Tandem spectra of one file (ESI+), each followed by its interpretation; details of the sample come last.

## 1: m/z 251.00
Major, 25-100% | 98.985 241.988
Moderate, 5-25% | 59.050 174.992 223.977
Reads as inorganic or metal-containing ion. It comes off at 0.9 min.

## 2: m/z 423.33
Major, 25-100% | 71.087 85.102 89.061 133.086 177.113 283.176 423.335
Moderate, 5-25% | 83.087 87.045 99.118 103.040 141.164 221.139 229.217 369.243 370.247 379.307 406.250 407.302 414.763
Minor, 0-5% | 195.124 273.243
Fragments with one fitting formula: 141.164 C10H21+, 133.086 C6H13O3+, 103.040 C4H7O3+, 99.118 C7H15+, 89.061 C4H9O2+, 87.045 C4H7O2+, 85.102 C6H13+, 83.087 C6H11+. It comes off at 1.5 min.

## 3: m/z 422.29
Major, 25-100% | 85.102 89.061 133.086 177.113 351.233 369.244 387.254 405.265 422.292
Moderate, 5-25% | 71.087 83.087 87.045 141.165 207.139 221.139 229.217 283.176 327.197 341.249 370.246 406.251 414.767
Fragments with one fitting formula: 141.165 C10H21+, 133.086 C6H13O3+, 89.061 C4H9O2+, 87.045 C4H7O2+, 85.102 C6H13+. It comes off at 1.5 min.

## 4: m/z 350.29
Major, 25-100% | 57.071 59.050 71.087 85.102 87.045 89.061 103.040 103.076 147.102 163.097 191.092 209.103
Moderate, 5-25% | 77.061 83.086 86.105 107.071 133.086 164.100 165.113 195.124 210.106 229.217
Fragments with one fitting formula: 165.113 C7H17O4+, 147.102 C7H15O3+, 133.086 C6H13O3+, 107.071 C4H11O3+, 103.076 C5H11O2+, 103.040 C4H7O3+, 89.061 C4H9O2+, 87.045 C4H7O2+, 85.102 C6H13+, 83.086 C6H11+, 77.061 C3H9O2+. It comes off at 1.5 min.

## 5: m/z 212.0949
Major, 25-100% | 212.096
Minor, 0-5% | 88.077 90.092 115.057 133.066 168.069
Fragments with one fitting formula: 90.092 C4H12NO+, 88.077 C4H10NO+. It comes off at 1.8 min.

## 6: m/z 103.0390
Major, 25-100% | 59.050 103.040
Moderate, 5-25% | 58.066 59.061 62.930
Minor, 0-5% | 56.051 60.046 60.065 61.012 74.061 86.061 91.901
Unassigned. It comes off at 2.0 min.

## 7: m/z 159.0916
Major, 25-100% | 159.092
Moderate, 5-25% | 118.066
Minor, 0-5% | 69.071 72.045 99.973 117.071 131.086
Fragments with one fitting formula: 131.086 C10H11+, 118.066 C8H8N+, 117.071 C9H9+, 69.071 C5H9+. It comes off at 2.1 min.

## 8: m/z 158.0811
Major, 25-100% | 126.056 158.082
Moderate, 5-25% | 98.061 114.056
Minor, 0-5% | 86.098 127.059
Fragments with one fitting formula: 126.056 C6H8NO2+, 114.056 C5H8NO2+, 98.061 C5H8NO+. It comes off at 2.4 min.

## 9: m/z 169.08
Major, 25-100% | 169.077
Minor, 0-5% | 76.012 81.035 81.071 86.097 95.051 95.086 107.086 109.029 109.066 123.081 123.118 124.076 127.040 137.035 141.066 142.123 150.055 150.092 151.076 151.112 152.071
Fragments with one fitting formula: 107.086 C8H11+, 95.086 C7H11+, 81.071 C6H9+. It comes off at 2.5 min.

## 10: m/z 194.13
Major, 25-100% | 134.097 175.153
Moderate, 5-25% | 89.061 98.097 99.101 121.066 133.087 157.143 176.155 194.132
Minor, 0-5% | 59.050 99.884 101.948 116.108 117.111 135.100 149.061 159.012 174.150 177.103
Fragments with one fitting formula: 134.097 C9H12N+, 121.066 C8H9O+, 98.097 C6H12N+. It comes off at 4.2 min.

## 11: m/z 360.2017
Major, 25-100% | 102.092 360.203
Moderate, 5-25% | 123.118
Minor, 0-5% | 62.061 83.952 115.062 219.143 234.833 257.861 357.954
Fragments with one fitting formula: 123.118 C9H15+, 102.092 C5H12NO+. It comes off at 4.3 min.

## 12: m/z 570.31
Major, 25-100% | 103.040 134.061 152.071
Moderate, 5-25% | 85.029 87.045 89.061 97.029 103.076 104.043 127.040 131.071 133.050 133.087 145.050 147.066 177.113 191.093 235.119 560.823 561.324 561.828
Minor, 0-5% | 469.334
Fragments with one fitting formula: 152.071 C8H10NO2+, 145.050 C6H9O4+, 133.087 C6H13O3+, 133.050 C5H9O4+, 131.071 C6H11O3+, 127.040 C6H7O3+, 103.076 C5H11O2+, 103.040 C4H7O3+, 97.029 C5H5O2+, 89.061 C4H9O2+, 87.045 C4H7O2+, 85.029 C4H5O2+. It comes off at 6.0 min.

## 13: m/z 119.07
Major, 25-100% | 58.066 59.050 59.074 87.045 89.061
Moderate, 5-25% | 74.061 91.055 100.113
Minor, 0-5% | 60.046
Fragments with one fitting formula: 89.061 C4H9O2+, 87.045 C4H7O2+. It comes off at 7.6 min.

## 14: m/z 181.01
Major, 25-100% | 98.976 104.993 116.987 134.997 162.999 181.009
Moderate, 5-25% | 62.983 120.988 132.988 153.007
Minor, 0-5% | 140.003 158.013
Not annotated. It comes off at 11.5 min.

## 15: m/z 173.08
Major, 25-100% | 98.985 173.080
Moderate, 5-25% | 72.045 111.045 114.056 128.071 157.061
Fragments with one fitting formula: 157.061 C6H9N2O3+, 128.071 C6H10NO2+, 114.056 C5H8NO2+, 111.045 C6H7O2+. It comes off at 11.8 min.

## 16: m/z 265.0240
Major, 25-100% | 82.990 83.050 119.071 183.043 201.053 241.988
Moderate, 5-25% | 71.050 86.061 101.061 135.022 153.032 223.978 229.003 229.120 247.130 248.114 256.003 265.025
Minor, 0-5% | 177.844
Fragments with one fitting formula: 101.061 C5H9O2+. It comes off at 14.2 min.

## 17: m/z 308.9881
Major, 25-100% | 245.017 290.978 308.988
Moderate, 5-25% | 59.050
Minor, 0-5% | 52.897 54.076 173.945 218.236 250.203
No confident match or formula. It comes off at 14.3 min.

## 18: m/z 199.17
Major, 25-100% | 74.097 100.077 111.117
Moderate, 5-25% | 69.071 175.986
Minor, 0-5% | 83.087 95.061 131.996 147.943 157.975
Fragments with one fitting formula: 111.117 C8H15+. It comes off at 16.7 min.

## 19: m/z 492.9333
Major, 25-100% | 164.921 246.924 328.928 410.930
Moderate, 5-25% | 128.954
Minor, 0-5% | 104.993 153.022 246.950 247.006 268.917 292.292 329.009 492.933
Reads as inorganic or metal-containing ion. It comes off at 17.1 min.

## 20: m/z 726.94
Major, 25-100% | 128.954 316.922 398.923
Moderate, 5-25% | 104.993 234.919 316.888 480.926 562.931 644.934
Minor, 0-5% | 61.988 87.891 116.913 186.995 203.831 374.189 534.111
Likely salt cluster ion: C14H24O18PNa6K2+. It comes off at 17.3 min.

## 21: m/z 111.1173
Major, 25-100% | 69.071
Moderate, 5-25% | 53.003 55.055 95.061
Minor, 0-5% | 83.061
No annotation. It comes off at 25.1 min.

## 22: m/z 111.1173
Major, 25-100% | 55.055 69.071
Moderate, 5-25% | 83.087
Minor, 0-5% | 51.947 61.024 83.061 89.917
Unassigned. It comes off at 26.6 min.

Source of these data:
Sample origin: Pseudomonas_sp
MS platform: Q Exactive
Preparation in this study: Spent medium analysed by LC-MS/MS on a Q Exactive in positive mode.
Sample metadata: strain: URHB0015; method: Q Exactive, positive mode, LC-MS/MS; treatment: bacterial isolate incubation in plant exudates; material: spent medium
Dataset: Avena isolates exudates uptake
